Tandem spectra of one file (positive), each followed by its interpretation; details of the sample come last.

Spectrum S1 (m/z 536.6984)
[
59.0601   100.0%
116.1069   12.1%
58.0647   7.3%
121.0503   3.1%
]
Fragments with one fitting formula: 116.1069 C6H14NO+, 59.0601 C2H7N2+, 58.0647 C3H8N+. Retention 5.6 min.

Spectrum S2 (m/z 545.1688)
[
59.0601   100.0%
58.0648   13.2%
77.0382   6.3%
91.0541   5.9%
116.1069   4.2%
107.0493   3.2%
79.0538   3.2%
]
Fragments with one fitting formula: 91.0541 C7H7+, 77.0382 C6H5+, 59.0601 C2H7N2+, 58.0648 C3H8N+. Retention 5.6 min.

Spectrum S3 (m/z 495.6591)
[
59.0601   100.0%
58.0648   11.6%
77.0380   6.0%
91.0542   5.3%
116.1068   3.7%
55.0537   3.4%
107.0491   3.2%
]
Fragments with one fitting formula: 91.0542 C7H7+, 59.0601 C2H7N2+, 58.0648 C3H8N+. Retention 5.7 min.

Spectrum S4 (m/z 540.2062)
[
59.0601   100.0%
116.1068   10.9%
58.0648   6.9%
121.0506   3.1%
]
Fragments with one fitting formula: 116.1068 C6H14NO+, 59.0601 C2H7N2+, 58.0648 C3H8N+. Retention 5.7 min.

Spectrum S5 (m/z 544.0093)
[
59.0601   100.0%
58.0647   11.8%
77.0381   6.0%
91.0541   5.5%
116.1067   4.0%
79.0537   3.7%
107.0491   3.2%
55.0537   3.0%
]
Fragments with one fitting formula: 91.0541 C7H7+, 59.0601 C2H7N2+, 58.0647 C3H8N+. Retention 5.7 min.

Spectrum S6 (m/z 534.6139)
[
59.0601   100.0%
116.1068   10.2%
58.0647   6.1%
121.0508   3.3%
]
Fragments with one fitting formula: 116.1068 C6H14NO+, 59.0601 C2H7N2+, 58.0647 C3H8N+. Retention 5.7 min.

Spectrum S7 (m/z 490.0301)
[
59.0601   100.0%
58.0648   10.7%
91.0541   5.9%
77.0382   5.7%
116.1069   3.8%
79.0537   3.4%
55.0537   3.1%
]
Fragments with one fitting formula: 91.0541 C7H7+, 59.0601 C2H7N2+, 58.0648 C3H8N+. Retention 5.7 min.

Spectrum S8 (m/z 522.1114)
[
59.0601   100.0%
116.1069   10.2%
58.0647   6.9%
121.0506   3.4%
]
Formula candidates: C18H17FN9O9+ (80% of fragment height). If right, neutral C18H16FN9O9, [M+H]+. If C18H17FN9O9+: peaks explained: 59.0601 C2H7N2+, 58.0647 C3H8N+. Retention 5.7 min.

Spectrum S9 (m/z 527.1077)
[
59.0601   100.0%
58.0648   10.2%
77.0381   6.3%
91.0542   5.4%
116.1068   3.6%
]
Formula candidates: C18H17F2N8O9+ (75% of fragment height); C28H19N2O9+ (66% of fragment height). If right, neutral C18H16F2N8O9, [M+H]+. If C18H17F2N8O9+: main product ions: 91.0542 C7H7+, 77.0381 C6H5+, 59.0601 C2H7N2+, 58.0648 C3H8N+. Retention 5.7 min.

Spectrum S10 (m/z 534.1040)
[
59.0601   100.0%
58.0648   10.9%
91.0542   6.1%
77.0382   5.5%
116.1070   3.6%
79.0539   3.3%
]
Fragments with one fitting formula: 91.0542 C7H7+, 77.0382 C6H5+, 59.0601 C2H7N2+, 58.0648 C3H8N+. Formula candidates: C15H24N3O18+ (75% of fragment height). Retention 5.7 min.

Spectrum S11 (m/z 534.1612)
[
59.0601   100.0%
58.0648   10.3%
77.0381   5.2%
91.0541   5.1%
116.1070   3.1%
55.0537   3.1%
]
Fragments with one fitting formula: 91.0541 C7H7+, 59.0601 C2H7N2+, 58.0648 C3H8N+. Formula candidates: C26H23F2N7O2P+ (78% of fragment height); C23H24F3N7O3P+ (78% of fragment height). If right, neutral C26H22F2N7O2P, [M+H]+. Retention 5.8 min.

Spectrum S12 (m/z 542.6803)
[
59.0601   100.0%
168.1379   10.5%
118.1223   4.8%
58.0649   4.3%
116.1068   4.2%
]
Fragments with one fitting formula: 168.1379 C10H18NO+, 59.0601 C2H7N2+. Retention 5.9 min.

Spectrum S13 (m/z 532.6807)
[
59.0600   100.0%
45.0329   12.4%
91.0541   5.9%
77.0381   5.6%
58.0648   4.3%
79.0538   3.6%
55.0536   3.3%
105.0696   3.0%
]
Fragments with one fitting formula: 91.0541 C7H7+, 59.0600 C2H7N2+. Retention 6.3 min.

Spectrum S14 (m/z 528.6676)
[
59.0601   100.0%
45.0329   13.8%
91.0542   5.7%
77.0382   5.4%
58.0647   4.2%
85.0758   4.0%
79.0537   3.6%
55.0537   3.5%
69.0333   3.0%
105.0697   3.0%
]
Fragments with one fitting formula: 91.0542 C7H7+, 77.0382 C6H5+, 59.0601 C2H7N2+. Retention 6.3 min.

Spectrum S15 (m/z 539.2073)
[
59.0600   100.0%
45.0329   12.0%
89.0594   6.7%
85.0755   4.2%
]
Fragments with one fitting formula: 89.0594 C4H9O2+, 59.0600 C2H7N2+. Retention 6.4 min.

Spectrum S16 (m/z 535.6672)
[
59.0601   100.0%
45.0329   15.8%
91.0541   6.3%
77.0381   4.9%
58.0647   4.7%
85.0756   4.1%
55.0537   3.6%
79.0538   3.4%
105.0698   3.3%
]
Fragments with one fitting formula: 91.0541 C7H7+, 59.0601 C2H7N2+. Retention 6.4 min.

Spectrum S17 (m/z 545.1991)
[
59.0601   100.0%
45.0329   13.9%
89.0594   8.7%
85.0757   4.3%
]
Fragments with one fitting formula: 89.0594 C4H9O2+, 59.0601 C2H7N2+. Retention 6.4 min.

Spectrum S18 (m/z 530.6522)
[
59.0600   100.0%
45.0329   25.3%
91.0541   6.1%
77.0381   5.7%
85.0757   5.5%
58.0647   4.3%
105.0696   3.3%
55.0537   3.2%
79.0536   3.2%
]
Fragments with one fitting formula: 91.0541 C7H7+, 85.0757 C4H9N2+, 59.0600 C2H7N2+. Retention 6.4 min.

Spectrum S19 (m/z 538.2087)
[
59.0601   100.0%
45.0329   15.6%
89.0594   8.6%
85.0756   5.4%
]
Fragments with one fitting formula: 89.0594 C4H9O2+, 85.0756 C4H9N2+, 59.0601 C2H7N2+. Retention 6.4 min.

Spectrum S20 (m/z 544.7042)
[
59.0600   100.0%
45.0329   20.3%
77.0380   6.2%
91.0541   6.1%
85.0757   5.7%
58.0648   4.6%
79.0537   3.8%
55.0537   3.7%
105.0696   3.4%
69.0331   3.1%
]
Fragments with one fitting formula: 91.0541 C7H7+, 85.0757 C4H9N2+, 59.0600 C2H7N2+. Retention 6.4 min.

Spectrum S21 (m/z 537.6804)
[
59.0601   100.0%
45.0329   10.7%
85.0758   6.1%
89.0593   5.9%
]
Fragments with one fitting formula: 89.0593 C4H9O2+, 85.0758 C4H9N2+, 59.0601 C2H7N2+. Retention 6.4 min.

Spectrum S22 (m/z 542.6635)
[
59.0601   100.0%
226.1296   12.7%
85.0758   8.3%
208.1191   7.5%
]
Fragments with one fitting formula: 85.0758 C4H9N2+, 59.0601 C2H7N2+. Retention 6.5 min.

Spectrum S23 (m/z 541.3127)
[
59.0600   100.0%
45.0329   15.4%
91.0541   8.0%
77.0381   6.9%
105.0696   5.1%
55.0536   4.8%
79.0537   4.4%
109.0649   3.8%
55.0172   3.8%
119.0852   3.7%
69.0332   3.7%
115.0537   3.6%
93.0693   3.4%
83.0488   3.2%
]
Fragments with one fitting formula: 105.0696 C8H9+, 91.0541 C7H7+, 59.0600 C2H7N2+. Retention 7.1 min.

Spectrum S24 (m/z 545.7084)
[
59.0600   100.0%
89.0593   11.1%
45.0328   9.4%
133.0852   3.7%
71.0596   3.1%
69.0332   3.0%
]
Fragments with one fitting formula: 89.0593 C4H9O2+, 59.0600 C2H7N2+. Retention 7.1 min.

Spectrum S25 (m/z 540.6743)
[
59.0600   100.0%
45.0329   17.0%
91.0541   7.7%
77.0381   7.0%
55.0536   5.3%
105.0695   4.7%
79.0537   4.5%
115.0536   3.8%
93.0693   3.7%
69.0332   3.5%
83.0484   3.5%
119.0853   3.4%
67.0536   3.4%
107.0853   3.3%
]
Fragments with one fitting formula: 91.0541 C7H7+, 59.0600 C2H7N2+. Retention 7.1 min.

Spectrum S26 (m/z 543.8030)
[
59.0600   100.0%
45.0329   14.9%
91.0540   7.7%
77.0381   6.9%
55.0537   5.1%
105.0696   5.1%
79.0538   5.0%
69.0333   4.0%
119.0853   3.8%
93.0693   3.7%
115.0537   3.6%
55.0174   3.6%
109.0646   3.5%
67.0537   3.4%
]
Fragments with one fitting formula: 105.0696 C8H9+, 91.0540 C7H7+, 59.0600 C2H7N2+. Retention 7.1 min.

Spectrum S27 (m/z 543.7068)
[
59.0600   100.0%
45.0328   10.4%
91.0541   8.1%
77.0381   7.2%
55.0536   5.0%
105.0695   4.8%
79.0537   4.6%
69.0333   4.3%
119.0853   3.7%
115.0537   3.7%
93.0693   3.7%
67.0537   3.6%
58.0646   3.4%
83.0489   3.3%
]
Fragments with one fitting formula: 91.0541 C7H7+, 59.0600 C2H7N2+. Retention 7.1 min.

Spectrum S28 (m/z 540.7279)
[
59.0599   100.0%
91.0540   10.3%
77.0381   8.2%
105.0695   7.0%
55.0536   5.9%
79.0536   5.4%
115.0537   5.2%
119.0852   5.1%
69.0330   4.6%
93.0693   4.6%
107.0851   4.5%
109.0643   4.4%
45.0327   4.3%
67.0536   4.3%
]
Fragments with one fitting formula: 119.0852 C9H11+, 105.0695 C8H9+, 91.0540 C7H7+. Retention 7.7 min.

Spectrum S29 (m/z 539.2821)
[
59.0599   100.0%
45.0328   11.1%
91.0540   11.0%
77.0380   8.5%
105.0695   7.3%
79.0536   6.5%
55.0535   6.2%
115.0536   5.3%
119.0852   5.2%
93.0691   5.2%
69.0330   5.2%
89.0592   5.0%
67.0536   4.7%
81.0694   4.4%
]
Fragments with one fitting formula: 119.0852 C9H11+, 105.0695 C8H9+, 91.0540 C7H7+. Retention 7.8 min.

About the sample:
Organism listed for the study: Water
Preparation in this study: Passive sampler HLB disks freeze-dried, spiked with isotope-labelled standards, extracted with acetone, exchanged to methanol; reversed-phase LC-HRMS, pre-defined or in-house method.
Material: drinking water passive sampler extract
Method: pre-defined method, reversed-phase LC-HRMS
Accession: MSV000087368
